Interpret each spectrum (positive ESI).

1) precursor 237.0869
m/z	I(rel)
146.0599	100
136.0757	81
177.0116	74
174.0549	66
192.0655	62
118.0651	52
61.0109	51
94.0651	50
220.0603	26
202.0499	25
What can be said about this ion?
Mass differences fit NH3 to 220.0603, H2O + NH3 to 202.0499, CH3NO to 192.0655. Tentatively Formylkynurenine, NC(CC(=O)c1ccccc1NC=O)C(=O)O (C11H12N2O4, [M+H]+). Observed at 40 s.
Candidates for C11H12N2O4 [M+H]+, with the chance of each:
Formylkynurenine, NC(CC(=O)c1ccccc1NC=O)C(=O)O, p=0.70
4-(2-aminophenyl)-2-formamido-4-oxobutanoic acid, Nc1ccccc1C(=O)CC(NC=O)C(=O)O, p=0.16
something else, p=0.14

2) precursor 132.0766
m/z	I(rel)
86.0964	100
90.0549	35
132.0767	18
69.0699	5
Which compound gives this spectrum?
Composition C4H10N3O2+; not identified further. Some main peaks are unassigned, so the spectrum may be mixed. Observed at 159 s.

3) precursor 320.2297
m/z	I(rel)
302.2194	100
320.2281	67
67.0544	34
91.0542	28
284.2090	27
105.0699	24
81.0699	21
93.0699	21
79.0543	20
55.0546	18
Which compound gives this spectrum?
Mass differences fit H2O to 302.2194, 2 H2O to 284.2090. C20H31O3+; most likely C20H30O3 as [M+H]+. No structure assigned. The selected precursor is its M+1 isotope peak. Observed at 166 s.

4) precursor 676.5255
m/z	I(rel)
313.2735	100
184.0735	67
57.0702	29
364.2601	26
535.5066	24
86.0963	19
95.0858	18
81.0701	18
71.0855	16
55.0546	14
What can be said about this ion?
Mass differences fit C2H8NO4P to 535.5066. Best ion formula, uncertain: C37H75NO7P+. Observed at 252 s.

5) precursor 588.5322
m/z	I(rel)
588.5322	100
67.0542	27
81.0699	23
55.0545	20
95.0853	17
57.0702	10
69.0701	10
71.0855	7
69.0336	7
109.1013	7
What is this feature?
Likely the lipid Cer 36:1;O2 (C36H71NO3, [M+Na]+). Another ion of the same compound would help confirm this. Observed at 255 s.

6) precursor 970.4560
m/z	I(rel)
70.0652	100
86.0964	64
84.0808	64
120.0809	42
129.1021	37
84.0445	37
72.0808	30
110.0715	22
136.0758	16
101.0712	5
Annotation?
Small ions: 129.1021 C6H13N2O+, 120.0809 C8H10N+, 110.0715 C5H8N3+, 86.0964 C5H12N+, 84.0808 C5H10N+, 84.0445 C4H6NO+, 72.0808 C4H10N+, 70.0652 C4H8N+. Possible markers: 120.0809 (phenylalanine immonium), 110.0715 (histidine immonium), 86.0964 (leucine or isoleucine immonium). No confident formula. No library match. Observed at 358 s.

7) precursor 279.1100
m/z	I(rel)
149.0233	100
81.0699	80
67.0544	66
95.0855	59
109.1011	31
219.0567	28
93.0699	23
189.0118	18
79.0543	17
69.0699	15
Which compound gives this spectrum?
Small ions: 109.1011 C8H13+, 95.0855 C7H11+, 93.0699 C7H9+, 81.0699 C6H9+, 79.0543 C6H7+, 69.0699 C5H9+, 67.0544 C5H7+. No confident formula. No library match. Observed at 360 s.

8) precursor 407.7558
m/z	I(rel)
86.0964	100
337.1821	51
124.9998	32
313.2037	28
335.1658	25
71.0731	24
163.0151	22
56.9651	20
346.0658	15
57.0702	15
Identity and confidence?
Small ions: 86.0964 C5H12N+, 57.0702 C4H9+. No confident formula. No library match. Observed at 361 s.

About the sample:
Species: Mus musculus
Instrument: Q Exactive
Preparation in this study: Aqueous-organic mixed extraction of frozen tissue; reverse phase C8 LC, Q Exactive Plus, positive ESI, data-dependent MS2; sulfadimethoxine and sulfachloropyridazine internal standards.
Sample: health: Chagas disease; time: 89 days post infection; treatment: Trypanosoma cruzi infection; setting: 5 cm from anus; method: reverse phase C8, positive ESI, Q Exactive Plus, ddMS2; material: large intestine tissue
Data set: Mice GIMap Large-Intestine Positive
